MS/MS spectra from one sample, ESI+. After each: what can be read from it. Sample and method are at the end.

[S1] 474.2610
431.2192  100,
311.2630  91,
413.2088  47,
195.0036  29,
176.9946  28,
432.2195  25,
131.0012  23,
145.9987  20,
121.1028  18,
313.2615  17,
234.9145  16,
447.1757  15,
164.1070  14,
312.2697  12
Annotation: Likely the lipid LPE 16:1 (C21H42NO7P, [M+Na]+). (p = 0.75). Observed at 376 s.
Annotated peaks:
  145.9987 C2H6NNaO3P+
  164.1070 C10H14NO+
  195.0036 C3H9NaO6P+
  413.2088 C19H35NaO6P+ (C2H7NO lost)
  431.2192 C19H37NaO7P+ (C2H5N lost)

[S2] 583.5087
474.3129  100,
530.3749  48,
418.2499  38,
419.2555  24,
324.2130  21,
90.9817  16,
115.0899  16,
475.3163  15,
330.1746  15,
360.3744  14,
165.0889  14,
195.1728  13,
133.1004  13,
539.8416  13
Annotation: Unknown. Observed at 710 s.

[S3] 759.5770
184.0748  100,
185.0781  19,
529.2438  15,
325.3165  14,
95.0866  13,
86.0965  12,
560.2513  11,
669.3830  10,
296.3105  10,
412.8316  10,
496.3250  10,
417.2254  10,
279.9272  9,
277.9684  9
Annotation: A weak lead: PC 34:2, C42H80NO8P, [M+H]+. What was isolated is the M+1 isotope of that ion. (p = 0.64). Observed at 401 s.

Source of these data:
Species named by the depositors: Homo sapiens
Acquired on: maXis
Preparation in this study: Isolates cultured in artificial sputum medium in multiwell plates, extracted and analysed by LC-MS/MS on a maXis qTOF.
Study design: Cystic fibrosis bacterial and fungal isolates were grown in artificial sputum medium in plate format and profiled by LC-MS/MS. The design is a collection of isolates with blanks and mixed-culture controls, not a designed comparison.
Medium: artificial sputum medium
Material: culture
Project: CF Strains ASM Media
Keywords: Cystic Fibrosis, isolates, pathogen
Accession: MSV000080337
